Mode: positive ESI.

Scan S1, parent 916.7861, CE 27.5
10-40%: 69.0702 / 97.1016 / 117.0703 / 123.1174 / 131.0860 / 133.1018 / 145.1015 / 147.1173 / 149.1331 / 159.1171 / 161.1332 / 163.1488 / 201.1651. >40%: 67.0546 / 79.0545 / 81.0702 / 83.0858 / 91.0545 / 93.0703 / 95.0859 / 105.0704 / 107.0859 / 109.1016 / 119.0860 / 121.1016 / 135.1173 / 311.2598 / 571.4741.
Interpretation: Best ion formula, uncertain: C57H104NO7+. The spectrum may be mixed. tR 1125 s.

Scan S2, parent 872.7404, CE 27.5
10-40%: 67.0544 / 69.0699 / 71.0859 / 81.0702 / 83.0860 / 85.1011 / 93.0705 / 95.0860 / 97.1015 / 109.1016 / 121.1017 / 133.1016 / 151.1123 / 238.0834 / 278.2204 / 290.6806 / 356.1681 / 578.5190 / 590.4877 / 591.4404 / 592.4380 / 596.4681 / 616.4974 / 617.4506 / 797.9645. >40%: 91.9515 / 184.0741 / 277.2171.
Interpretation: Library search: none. No confident formula. Fragments with one fitting formula: 133.1016 C10H13+, 121.1017 C9H13+, 109.1016 C8H13+, 97.1015 C7H13+, 95.0860 C7H11+, 93.0705 C7H9+, 85.1011 C6H13+, 83.0860 C6H11+, 81.0702 C6H9+, 71.0859 C5H11+, 69.0699 C5H9+, 67.0544 C5H7+. The spectrum may be mixed. tR 1125 s.

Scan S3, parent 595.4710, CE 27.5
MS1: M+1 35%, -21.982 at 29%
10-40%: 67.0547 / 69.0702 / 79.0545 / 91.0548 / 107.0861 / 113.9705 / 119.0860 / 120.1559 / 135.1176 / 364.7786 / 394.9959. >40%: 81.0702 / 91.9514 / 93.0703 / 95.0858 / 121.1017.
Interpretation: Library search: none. No confident formula. Fragments with one fitting formula: 135.1176 C10H15+, 121.1017 C9H13+, 119.0860 C9H11+, 107.0861 C8H11+, 95.0858 C7H11+, 93.0703 C7H9+, 91.0548 C7H7+, 81.0702 C6H9+, 79.0545 C6H7+, 69.0702 C5H9+, 67.0547 C5H7+. tR 1125 s.

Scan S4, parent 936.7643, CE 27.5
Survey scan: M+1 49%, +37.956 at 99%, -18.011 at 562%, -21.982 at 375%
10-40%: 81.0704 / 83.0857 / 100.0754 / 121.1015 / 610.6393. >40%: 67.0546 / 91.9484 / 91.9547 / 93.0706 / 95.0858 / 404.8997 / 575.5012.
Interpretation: Composition C57H103NNaO7+; not identified further. This ion alone may not settle the call. tR 1125 s.
Fragment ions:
  67.0546 = C5H7+
  81.0704 = C6H9+
  83.0857 = C6H11+
  93.0706 = C7H9+
  95.0858 = C7H11+
  100.0754 = C5H10NO+
  121.1015 = C9H13+

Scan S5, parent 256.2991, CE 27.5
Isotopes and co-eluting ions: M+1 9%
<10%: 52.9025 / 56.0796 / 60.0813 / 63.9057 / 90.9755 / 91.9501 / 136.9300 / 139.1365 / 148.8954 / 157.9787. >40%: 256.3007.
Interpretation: Best ion formula, uncertain: C17H38N+. tR 1126 s.

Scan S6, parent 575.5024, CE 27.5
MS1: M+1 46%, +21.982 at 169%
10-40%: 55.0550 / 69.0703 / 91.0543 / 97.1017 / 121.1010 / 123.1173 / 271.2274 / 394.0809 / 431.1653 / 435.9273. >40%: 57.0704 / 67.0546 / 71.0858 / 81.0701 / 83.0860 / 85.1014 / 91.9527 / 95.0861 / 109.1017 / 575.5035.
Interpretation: Ion C37H67O4+, likely [M+H-H2O]+ of C37H68O5; structure open. tR 1127 s.
Fragment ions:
  55.0550 = C4H7+
  57.0704 = C4H9+
  67.0546 = C5H7+
  69.0703 = C5H9+
  71.0858 = C5H11+
  81.0701 = C6H9+
  83.0860 = C6H11+
  85.1014 = C6H13+
  91.0543 = C7H7+
  95.0861 = C7H11+
  97.1017 = C7H13+
  109.1017 = C8H13+
  121.1010 = C9H13+
  123.1173 = C9H15+
  271.2274 = C16H31O3+
  575.5035 = C37H67O4+ precursor

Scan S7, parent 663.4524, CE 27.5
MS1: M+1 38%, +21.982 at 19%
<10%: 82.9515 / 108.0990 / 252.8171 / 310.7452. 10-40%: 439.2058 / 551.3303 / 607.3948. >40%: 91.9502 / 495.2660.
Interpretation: Likely Tris(2,4-di-tert-butylphenyl)phosphate, CC(C)(C)c1ccc(OP(=O)(Oc2ccc(C(C)(C)C)cc2C(C)(C)C)Oc2ccc(C(C)(C)C)cc2C(C)(C)C)c(C(C)(C)C)c1 or a close isomer (C42H63O4P, [M+H]+). tR 1127 s.
Fragment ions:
  439.2058 = C26H32O4P+
  495.2660 = C30H40O4P+
  551.3303 = C34H48O4P+
  607.3948 = C38H56O4P+ (C4H8 lost)
Structure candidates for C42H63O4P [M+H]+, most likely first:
  Tris(2,4-di-tert-butylphenyl)phosphate, CC(C)(C)c1ccc(OP(=O)(Oc2ccc(C(C)(C)C)cc2C(C)(C)C)Oc2ccc(C(C)(C)C)cc2C(C)(C)C)c(C(C)(C)C)c1 (38%)
  tris(3,5-ditert-butylphenyl) phosphate, CC(C)(C)c1cc(OP(=O)(Oc2cc(C(C)(C)C)cc(C(C)(C)C)c2)Oc2cc(C(C)(C)C)cc(C(C)(C)C)c2)cc(C(C)(C)C)c1 (4%)
  something else (58%)

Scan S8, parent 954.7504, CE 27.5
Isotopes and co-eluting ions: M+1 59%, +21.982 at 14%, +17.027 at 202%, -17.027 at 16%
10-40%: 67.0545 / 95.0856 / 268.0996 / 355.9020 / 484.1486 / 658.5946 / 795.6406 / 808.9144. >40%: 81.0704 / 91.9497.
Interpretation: Best ion formula, uncertain: C62H100NO6+. A better scan would help confirm this. tR 1128 s.

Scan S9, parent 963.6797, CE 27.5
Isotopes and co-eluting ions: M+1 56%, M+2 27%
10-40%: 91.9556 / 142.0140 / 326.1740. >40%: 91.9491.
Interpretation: Composition C61H96KO6+; not identified further. This ion alone may not settle the call. Some main peaks are unassigned, so the spectrum may be mixed. tR 1129 s.

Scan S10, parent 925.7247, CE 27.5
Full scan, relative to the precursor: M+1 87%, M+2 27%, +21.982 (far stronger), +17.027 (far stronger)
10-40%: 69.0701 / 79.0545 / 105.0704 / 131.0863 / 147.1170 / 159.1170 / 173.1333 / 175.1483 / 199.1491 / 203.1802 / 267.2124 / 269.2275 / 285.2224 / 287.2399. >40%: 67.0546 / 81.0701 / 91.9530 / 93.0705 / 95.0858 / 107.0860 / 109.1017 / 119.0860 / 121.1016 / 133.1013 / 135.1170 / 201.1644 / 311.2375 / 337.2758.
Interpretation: Best ion formula, uncertain: C61H97O6+. tR 1129 s.
Fragment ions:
  67.0546 = C5H7+
  69.0701 = C5H9+
  79.0545 = C6H7+
  81.0701 = C6H9+
  93.0705 = C7H9+
  95.0858 = C7H11+
  105.0704 = C8H9+
  107.0860 = C8H11+
  109.1017 = C8H13+
  119.0860 = C9H11+
  121.1016 = C9H13+
  131.0863 = C10H11+
  133.1013 = C10H13+
  135.1170 = C10H15+
  147.1170 = C11H15+
  159.1170 = C12H15+
  173.1333 = C13H17+
  175.1483 = C13H19+
  199.1491 = C15H19+
  201.1644 = C15H21+
  203.1802 = C15H23+
  267.2124 = C20H27+
  269.2275 = C20H29+
  285.2224 = C20H29O+
  287.2399 = C20H31O+
  311.2375 = C22H31O+
  337.2758 = C21H37O3+

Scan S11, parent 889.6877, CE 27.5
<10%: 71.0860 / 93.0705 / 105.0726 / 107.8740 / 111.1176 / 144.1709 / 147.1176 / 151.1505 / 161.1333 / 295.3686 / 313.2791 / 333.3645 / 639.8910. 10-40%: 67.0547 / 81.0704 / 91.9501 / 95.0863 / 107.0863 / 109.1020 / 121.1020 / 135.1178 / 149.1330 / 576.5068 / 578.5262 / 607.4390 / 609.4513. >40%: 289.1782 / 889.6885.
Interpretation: Best ion formula, uncertain: C55H94NaO7+. The spectrum may be mixed. tR 1129 s.
Fragment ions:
  67.0547 = C5H7+
  71.0860 = C5H11+
  81.0704 = C6H9+
  93.0705 = C7H9+
  95.0863 = C7H11+
  107.0863 = C8H11+
  109.1020 = C8H13+
  111.1176 = C8H15+
  121.1020 = C9H13+
  135.1178 = C10H15+
  147.1176 = C11H15+
  149.1330 = C11H17+
  161.1333 = C12H17+
  289.1782 = C16H26NaO3+
  889.6885 = C55H94NaO7+ precursor

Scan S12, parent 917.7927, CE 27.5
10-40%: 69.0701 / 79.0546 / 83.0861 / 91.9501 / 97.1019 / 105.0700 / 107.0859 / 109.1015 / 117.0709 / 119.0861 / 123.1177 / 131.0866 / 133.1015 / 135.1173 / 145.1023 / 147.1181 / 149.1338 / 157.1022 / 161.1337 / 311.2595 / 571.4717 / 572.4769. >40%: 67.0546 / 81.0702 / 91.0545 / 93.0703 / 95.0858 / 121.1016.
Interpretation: Best ion formula, uncertain: C57H106NO7+. The spectrum may be mixed. tR 1130 s.

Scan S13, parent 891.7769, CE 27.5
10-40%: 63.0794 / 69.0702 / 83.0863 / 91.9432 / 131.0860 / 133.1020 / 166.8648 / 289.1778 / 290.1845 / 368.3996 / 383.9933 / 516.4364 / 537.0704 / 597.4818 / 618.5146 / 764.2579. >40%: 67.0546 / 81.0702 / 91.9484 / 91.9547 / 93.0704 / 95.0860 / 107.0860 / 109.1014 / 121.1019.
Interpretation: Best ion formula, uncertain: C55H104NO7+. What was isolated is the M+1 isotope of that ion. The spectrum may be mixed. tR 1130 s.

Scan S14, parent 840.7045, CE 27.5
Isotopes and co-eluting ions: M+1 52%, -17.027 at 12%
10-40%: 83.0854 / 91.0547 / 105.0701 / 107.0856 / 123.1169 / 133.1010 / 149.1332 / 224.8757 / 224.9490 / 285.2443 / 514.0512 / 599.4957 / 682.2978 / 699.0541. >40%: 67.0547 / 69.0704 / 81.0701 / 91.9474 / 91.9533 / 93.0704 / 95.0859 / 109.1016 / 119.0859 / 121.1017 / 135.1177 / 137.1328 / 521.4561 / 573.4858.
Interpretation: Best ion formula, uncertain: C53H94NO6+. tR 1132 s.
Fragment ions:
  67.0547 = C5H7+
  69.0704 = C5H9+
  81.0701 = C6H9+
  83.0854 = C6H11+
  91.0547 = C7H7+
  93.0704 = C7H9+
  95.0859 = C7H11+
  105.0701 = C8H9+
  107.0856 = C8H11+
  109.1016 = C8H13+
  119.0859 = C9H11+
  121.1017 = C9H13+
  123.1169 = C9H15+
  133.1010 = C10H13+
  135.1177 = C10H15+
  137.1328 = C10H17+
  149.1332 = C11H17+
  285.2443 = C17H33O3+
  521.4561 = C33H61O4+
  573.4858 = C37H65O4+

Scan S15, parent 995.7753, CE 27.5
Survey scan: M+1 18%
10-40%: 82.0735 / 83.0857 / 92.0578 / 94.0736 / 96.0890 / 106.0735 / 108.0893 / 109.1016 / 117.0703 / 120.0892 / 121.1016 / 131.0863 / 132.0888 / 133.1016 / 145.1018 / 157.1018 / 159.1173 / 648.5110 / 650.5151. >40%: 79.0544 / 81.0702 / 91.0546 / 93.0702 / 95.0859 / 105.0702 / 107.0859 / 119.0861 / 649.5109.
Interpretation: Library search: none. No confident formula. Fragments with one fitting formula: 159.1173 C12H15+, 157.1018 C12H13+, 145.1018 C11H13+, 133.1016 C10H13+, 131.0863 C10H11+, 121.1016 C9H13+, 119.0861 C9H11+, 117.0703 C9H9+, 109.1016 C8H13+, 107.0859 C8H11+, 105.0702 C8H9+, 95.0859 C7H11+, 93.0702 C7H9+, 91.0546 C7H7+, 83.0857 C6H11+, 81.0702 C6H9+, 79.0544 C6H7+. tR 1132 s.

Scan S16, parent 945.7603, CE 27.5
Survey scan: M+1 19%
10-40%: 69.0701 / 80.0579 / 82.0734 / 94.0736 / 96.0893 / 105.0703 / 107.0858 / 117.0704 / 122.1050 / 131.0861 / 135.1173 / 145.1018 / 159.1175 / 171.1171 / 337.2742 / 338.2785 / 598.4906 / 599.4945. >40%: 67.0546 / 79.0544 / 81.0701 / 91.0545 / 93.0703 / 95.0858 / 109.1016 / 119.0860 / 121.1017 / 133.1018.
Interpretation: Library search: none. No confident formula. Fragments with one fitting formula: 159.1175 C12H15+, 145.1018 C11H13+, 135.1173 C10H15+, 133.1018 C10H13+, 131.0861 C10H11+, 121.1017 C9H13+, 119.0860 C9H11+, 117.0704 C9H9+, 109.1016 C8H13+, 107.0858 C8H11+, 105.0703 C8H9+, 95.0858 C7H11+, 93.0703 C7H9+, 91.0545 C7H7+, 81.0701 C6H9+, 79.0544 C6H7+, 69.0701 C5H9+, 67.0546 C5H7+. tR 1132 s.

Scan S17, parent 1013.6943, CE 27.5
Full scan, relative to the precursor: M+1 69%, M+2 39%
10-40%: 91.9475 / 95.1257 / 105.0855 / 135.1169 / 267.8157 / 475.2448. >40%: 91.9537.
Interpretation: Best ion formula, uncertain: C65H98KO6+. This ion alone may not settle the call. Some main peaks are unassigned, so the spectrum may be mixed. tR 1132 s.

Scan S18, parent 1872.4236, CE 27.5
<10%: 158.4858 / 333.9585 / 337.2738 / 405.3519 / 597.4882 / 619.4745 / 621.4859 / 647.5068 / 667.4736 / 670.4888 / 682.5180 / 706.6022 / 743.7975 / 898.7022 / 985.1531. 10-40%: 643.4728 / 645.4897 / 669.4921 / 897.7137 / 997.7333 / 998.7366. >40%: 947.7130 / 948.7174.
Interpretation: Composition C122H192NaO12+; not identified further. This ion alone may not settle the call. Some main peaks are unassigned, so the spectrum may be mixed. tR 1133 s.

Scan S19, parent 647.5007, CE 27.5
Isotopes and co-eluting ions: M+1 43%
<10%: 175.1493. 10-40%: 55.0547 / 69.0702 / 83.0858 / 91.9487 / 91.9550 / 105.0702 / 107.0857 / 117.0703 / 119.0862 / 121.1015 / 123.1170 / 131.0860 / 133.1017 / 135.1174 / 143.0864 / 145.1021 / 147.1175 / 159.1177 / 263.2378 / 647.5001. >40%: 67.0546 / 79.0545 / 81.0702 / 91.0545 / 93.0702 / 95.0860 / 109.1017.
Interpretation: Ion C43H67O4+, likely [M+H-H2O]+ of C43H68O5; structure open. tR 1133 s.
Fragment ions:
  55.0547 = C4H7+
  67.0546 = C5H7+
  69.0702 = C5H9+
  79.0545 = C6H7+
  81.0702 = C6H9+
  83.0858 = C6H11+
  91.0545 = C7H7+
  93.0702 = C7H9+
  95.0860 = C7H11+
  105.0702 = C8H9+
  107.0857 = C8H11+
  109.1017 = C8H13+
  117.0703 = C9H9+
  119.0862 = C9H11+
  121.1015 = C9H13+
  123.1170 = C9H15+
  131.0860 = C10H11+
  133.1017 = C10H13+
  135.1174 = C10H15+
  143.0864 = C11H11+
  145.1021 = C11H13+
  147.1175 = C11H15+
  159.1177 = C12H15+
  175.1493 = C13H19+
  263.2378 = C18H31O+
  647.5001 = C43H67O4+ precursor

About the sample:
Source: Mus musculus
Instrument: Thermo Q Exactive Orbitrap
Study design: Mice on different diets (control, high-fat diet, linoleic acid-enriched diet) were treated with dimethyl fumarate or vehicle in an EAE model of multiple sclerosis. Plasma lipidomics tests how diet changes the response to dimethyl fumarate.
Medium: control diet
Material: blood plasma
Treatment: vehicle
This injection: diet: ctrl; chromatography: Reversed phase; Thermo Acclaim C30 (150 x 2.1mm,3um)
Data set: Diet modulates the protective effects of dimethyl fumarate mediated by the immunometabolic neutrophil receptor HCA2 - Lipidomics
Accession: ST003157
